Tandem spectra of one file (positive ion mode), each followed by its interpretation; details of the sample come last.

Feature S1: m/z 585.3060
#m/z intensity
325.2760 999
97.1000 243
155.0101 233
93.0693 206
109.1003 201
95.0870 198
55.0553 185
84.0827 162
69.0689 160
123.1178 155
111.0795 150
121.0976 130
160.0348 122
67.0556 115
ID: Small ions: 123.1178 C9H15+, 97.1000 C7H13+, 95.0870 C7H11+, 69.0689 C5H9+, 67.0556 C5H7+, 55.0553 C4H7+. Retention time: 25.4 min.

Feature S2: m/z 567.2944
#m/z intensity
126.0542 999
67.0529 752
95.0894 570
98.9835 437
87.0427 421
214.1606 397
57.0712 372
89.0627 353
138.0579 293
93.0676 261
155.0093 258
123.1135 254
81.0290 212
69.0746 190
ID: Small ions: 87.0427 C4H7O2+, 57.0712 C4H9+. Retention time: 25.4 min.

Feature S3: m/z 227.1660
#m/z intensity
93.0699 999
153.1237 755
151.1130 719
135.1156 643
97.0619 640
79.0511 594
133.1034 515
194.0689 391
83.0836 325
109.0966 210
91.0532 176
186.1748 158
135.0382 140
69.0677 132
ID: Likely formula C13H22O3 ([M+H]+, ion C13H23O3+). Some main peaks are unassigned, so the spectrum may be mixed. Retention time: 25.4 min.

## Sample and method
Organism or sample type: Streptomyces sp.
Instrument: 6530A Q-TOF LC/MS
Latitude and longitude as deposited: 18.06 N, 89.48 W
Title: Mexican Actinobacterial Isolates
Tags: Streptomyces, Nocardia, Natural products
Accession: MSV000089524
